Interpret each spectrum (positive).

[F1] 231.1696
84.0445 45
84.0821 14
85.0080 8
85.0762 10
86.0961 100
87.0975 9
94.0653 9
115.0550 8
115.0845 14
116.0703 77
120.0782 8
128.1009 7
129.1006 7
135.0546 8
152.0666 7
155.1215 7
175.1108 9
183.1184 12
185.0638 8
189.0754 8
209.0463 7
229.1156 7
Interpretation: Likely formula C11H22N2O3 ([M+H]+, ion C11H23N2O3+). A better scan would help confirm this. It comes off at 2.2 min.
Assigned peaks: 116.0703 = C5H10NO2+; 115.0550 = C9H7+; 94.0653 = C6H8N+; 86.0961 = C5H12N+; 85.0762 = C4H9N2+; 84.0445 = C4H6NO+

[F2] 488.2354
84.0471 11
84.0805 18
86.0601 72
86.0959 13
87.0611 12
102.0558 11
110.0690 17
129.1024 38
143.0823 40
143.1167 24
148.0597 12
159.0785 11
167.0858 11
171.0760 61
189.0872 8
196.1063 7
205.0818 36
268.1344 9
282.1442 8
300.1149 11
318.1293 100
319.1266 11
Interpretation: Likely formula C20H33N5O9 ([M+H]+, ion C20H34N5O9+). It comes off at 2.2 min.
Candidates for C20H33N5O9 [M+H]+, with the chance of each: CC(C)CC(NC(=O)CN)C(=O)N1CC(O)CC1C(=O)NCC(=O)NC(CCC(=O)O)C(=O)O, p=25%; CCC(C)C(NC(=O)CN)C(=O)N1CC(O)CC1C(=O)NCC(=O)NC(CCC(=O)O)C(=O)O (in silico), p=3%; not listed, p=72%
Assigned peaks: 318.1293 = C12H20N3O7+; 300.1149 = C7H18N5O8+; 282.1442 = C13H20N3O4+; 268.1344 = C17H18NO2+; 205.0818 = C7H13N2O5+; 189.0872 = C7H13N2O4+; 171.0760 = C7H11N2O3+; 167.0858 = C13H11+; 159.0785 = C9H9N3+•; 148.0597 = C5H10NO4+; 143.0823 = C6H11N2O2+; 129.1024 = C6H13N2O+; 102.0558 = C4H8NO2+; 86.0959 = C5H12N+; 86.0601 = C4H8NO+; 84.0805 = C5H10N+

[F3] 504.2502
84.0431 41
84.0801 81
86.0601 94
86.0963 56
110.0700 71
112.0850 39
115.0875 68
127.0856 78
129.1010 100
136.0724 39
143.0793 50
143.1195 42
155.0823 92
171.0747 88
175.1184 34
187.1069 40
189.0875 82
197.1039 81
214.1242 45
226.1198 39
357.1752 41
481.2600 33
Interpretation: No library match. Formula: undetermined. Small ions: 115.0875 C5H11N2O+, 86.0963 C5H12N+, 86.0601 C4H8NO+, 84.0801 C5H10N+. It comes off at 2.3 min.

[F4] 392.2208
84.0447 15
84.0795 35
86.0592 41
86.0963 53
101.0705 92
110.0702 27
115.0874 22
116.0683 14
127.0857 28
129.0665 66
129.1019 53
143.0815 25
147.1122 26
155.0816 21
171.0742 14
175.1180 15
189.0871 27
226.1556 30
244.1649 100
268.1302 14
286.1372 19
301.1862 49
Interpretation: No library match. Formula: undetermined. Small ions: 147.1122 C6H15N2O2+, 143.0815 C6H11N2O2+, 115.0874 C5H11N2O+, 101.0705 C4H9N2O+, 86.0963 C5H12N+, 86.0592 C4H8NO+, 84.0447 C4H6NO+. It comes off at 2.3 min.

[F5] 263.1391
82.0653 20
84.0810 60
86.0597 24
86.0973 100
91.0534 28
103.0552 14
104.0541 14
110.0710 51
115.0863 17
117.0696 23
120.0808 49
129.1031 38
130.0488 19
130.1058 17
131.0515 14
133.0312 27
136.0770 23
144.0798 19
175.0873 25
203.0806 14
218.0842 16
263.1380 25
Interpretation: Ion formula probably C14H19N2O3+. It comes off at 2.3 min.
Assigned peaks: 263.1380 = precursor; 203.0806 = C11H11N2O2+ (loss of C3H8O); 175.0873 = C10H11N2O+ (loss of C4H8O2); 144.0798 = C10H10N+; 129.1031 = C6H13N2O+; 120.0808 = C8H10N+; 117.0696 = C9H9+; 115.0863 = C5H11N2O+; 103.0552 = C8H7+; 91.0534 = C7H7+; 86.0973 = C5H12N+; 86.0597 = C4H8NO+; 84.0810 = C5H10N+; 82.0653 = C5H8N+

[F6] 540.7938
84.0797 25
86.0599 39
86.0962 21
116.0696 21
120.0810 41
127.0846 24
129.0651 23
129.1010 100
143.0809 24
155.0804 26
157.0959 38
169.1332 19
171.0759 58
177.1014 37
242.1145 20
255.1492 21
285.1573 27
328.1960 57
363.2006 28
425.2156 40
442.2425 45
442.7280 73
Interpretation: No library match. Formula: undetermined. Small ions: 171.0759 C7H11N2O3+, 143.0809 C6H11N2O2+, 129.0651 C5H9N2O2+, 120.0810 C8H10N+, 116.0696 C5H10NO2+, 86.0962 C5H12N+, 86.0599 C4H8NO+. It comes off at 2.4 min.

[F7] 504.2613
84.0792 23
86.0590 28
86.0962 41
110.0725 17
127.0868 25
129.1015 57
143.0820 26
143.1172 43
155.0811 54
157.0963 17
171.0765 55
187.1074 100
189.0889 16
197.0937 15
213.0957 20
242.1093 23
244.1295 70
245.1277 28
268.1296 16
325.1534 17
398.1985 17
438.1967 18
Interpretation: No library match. Formula: undetermined. Small ions: 127.0868 C6H11N2O+, 86.0962 C5H12N+. It comes off at 2.4 min.

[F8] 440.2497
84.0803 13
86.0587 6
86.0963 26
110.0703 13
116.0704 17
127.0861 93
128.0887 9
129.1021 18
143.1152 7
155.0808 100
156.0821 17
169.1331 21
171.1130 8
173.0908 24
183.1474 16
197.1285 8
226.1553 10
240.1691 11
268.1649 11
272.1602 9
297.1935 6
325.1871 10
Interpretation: [M+H]+ of C20H33N5O6; a weak lead is CC(C)CC(NC(=O)C1CCCN1C(=O)CN)C(=O)NCC(=O)N1CCCC1C(=O)O or something close to it. Class: Polypeptides. It comes off at 2.4 min.
Candidates for C20H33N5O6 [M+H]+, with the chance of each: CC(C)CC(NC(=O)C1CCCN1C(=O)CN)C(=O)NCC(=O)N1CCCC1C(=O)O, p=39%; CCC(C)C(NC(=O)C1CCCN1C(=O)CN)C(=O)NCC(=O)N1CCCC1C(=O)O, p=15%; not listed, p=46%
Assigned peaks: 325.1871 = C15H25N4O4+; 272.1602 = C12H22N3O4+; 268.1649 = C13H22N3O3+; 226.1553 = C11H20N3O2+; 197.1285 = C10H17N2O2+; 171.1130 = C8H15N2O2+; 169.1331 = C9H17N2O+; 155.0808 = C7H11N2O2+; 129.1021 = C6H13N2O+; 127.0861 = C6H11N2O+; 116.0704 = C5H10NO2+; 110.0703 = C5H8N3+; 86.0963 = C5H12N+; 84.0803 = C5H10N+

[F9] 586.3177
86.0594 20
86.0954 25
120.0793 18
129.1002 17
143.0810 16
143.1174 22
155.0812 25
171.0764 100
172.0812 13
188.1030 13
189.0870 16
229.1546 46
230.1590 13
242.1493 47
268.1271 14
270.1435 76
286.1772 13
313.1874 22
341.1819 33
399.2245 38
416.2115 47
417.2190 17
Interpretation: Likely formula C25H43N7O9 ([M+H]+, ion C25H44N7O9+). It comes off at 2.4 min.
Assigned peaks: 399.2245 = C18H31N4O6+; 242.1493 = C11H20N3O3+; 229.1546 = C11H21N2O3+; 189.0870 = C7H13N2O4+; 188.1030 = C7H14N3O3+; 171.0764 = C7H11N2O3+; 155.0812 = C7H11N2O2+; 143.1174 = C7H15N2O+; 143.0810 = C6H11N2O2+; 86.0954 = C5H12N+; 86.0594 = C4H8NO+

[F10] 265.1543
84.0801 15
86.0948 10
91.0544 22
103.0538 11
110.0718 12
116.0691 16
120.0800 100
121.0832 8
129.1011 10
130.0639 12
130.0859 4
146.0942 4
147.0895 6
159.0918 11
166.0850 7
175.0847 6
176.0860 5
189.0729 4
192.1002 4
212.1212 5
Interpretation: Likely formula C14H20N2O3 ([M+H]+, ion C14H21N2O3+). It comes off at 2.4 min.
Assigned peaks: 159.0918 = C10H11N2+; 130.0859 = C6H12NO2+; 120.0800 = C8H10N+; 103.0538 = C8H7+; 91.0544 = C7H7+; 84.0801 = C5H10N+

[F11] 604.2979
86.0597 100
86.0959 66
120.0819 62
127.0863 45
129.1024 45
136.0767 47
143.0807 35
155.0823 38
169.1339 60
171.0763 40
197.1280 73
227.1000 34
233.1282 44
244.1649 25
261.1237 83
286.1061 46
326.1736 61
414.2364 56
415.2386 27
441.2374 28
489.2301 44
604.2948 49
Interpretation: Ion formula probably C29H42N5O9+. It comes off at 2.4 min.
Candidates for C29H41N5O9 [M+H]+, with the chance of each: beta-casochemotide-1, CC(C)C(NC(=O)C1CCCN1C(=O)C(N)Cc1ccc(O)cc1)C(=O)NC(CCC(=O)O)C(=O)N1CCCC1C(=O)O, p=41%; not listed, p=59%
Assigned peaks: 604.2948 = precursor; 441.2374 = C25H33N2O5+; 261.1237 = C14H17N2O3+; 244.1649 = C11H22N3O3+; 233.1282 = C13H17N2O2+; 197.1280 = C10H17N2O2+; 171.0763 = C7H11N2O3+; 169.1339 = C9H17N2O+; 155.0823 = C7H11N2O2+; 143.0807 = C6H11N2O2+; 129.1024 = C6H13N2O+; 127.0863 = C6H11N2O+; 86.0959 = C5H12N+; 86.0597 = C4H8NO+

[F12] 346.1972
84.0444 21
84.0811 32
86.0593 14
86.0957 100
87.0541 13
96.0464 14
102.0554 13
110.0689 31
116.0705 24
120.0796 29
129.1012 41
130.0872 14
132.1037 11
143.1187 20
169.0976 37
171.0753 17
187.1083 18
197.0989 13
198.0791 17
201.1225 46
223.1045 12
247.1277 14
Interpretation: Ion formula probably C15H28N3O6+. It comes off at 2.4 min.
Candidates for C15H27N3O6 [M+H]+, with the chance of each: Leu-Asp-Val, CC(C)CC(N)C(=O)NC(CC(=O)O)C(=O)NC(C(=O)O)C(C)C, p=14%; Val-Asp-Ile, CCC(C)C(NC(=O)C(CC(=O)O)NC(=O)C(N)C(C)C)C(=O)O, p=6%; Ile-Asp-Val, CCC(C)C(N)C(=O)NC(CC(=O)O)C(=O)NC(C(=O)O)C(C)C, p=4%; not listed, p=76%
Assigned peaks: 247.1277 = C10H19N2O5+ (loss of C5H9NO); 201.1225 = C9H17N2O3+; 198.0791 = C12H10N2O+•; 187.1083 = C8H15N2O3+; 169.0976 = C8H13N2O2+; 143.1187 = C7H15N2O+; 130.0872 = C6H12NO2+; 129.1012 = C6H13N2O+; 116.0705 = C5H10NO2+; 102.0554 = C4H8NO2+; 86.0957 = C5H12N+; 86.0593 = C4H8NO+; 84.0811 = C5H10N+; 84.0444 = C4H6NO+

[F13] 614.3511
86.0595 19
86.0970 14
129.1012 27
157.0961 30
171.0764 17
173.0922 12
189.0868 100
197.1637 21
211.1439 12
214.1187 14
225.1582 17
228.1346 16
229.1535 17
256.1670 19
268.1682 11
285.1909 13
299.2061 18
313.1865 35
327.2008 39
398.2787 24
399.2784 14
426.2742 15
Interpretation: Likely formula C27H47N7O9 ([M+H]+, ion C27H48N7O9+). It comes off at 2.5 min.
Assigned peaks: 426.2742 = C25H36N3O3+; 228.1346 = C10H18N3O3+; 225.1582 = C10H19N5O+•; 214.1187 = C9H16N3O3+; 211.1439 = C11H19N2O2+; 189.0868 = C7H13N2O4+; 173.0922 = C7H13N2O3+; 171.0764 = C7H11N2O3+; 86.0970 = C5H12N+; 86.0595 = C4H8NO+

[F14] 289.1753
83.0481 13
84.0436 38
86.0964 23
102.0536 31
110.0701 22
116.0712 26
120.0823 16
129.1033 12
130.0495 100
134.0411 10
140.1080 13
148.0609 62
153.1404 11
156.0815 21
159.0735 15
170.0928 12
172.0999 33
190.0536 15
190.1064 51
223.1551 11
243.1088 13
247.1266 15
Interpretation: Ion formula probably C13H25N2O5+. Class: Carboxylic acids and derivatives. It comes off at 2.5 min.
Candidates for C13H24N2O5 [M+H]+, with the chance of each: 2-(8-aminooctanoylamino)pentanedioic acid, NCCCCCCCC(=O)NC(CCC(=O)O)C(=O)O, p=15%; not listed, p=85%
Assigned peaks: 243.1088 = C11H17NO5+•; 223.1551 = C10H23O5+ (loss of C3H2N2); 190.1064 = C8H16NO4+ (loss of C5H9NO); 172.0999 = C11H12N2+•; 156.0815 = C11H10N+; 148.0609 = C5H10NO4+; 130.0495 = C5H8NO3+; 116.0712 = C5H10NO2+; 86.0964 = C5H12N+; 84.0436 = C4H6NO+

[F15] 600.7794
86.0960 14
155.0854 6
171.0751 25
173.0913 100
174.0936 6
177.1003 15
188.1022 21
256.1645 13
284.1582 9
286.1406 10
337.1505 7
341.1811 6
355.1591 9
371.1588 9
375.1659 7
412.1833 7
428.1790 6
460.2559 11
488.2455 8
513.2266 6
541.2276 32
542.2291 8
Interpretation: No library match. Formula: undetermined. Small ions: 173.0913 C7H13N2O3+, 155.0854 C12H11+, 86.0960 C5H12N+. It comes off at 2.6 min.

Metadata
Mass spectrometer: maXis
Study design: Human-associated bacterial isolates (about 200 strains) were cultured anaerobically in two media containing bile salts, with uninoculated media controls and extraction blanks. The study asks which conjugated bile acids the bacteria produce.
Sample metadata: method: polar C18 reverse phase, positive ESI, maXis Q-ToF; medium: fecal culture medium with bile salts; time: 72 h anaerobic incubation; run type: medium control; extract: methanol; strain: Lactobacillus vaginalis EX336960VC12
Data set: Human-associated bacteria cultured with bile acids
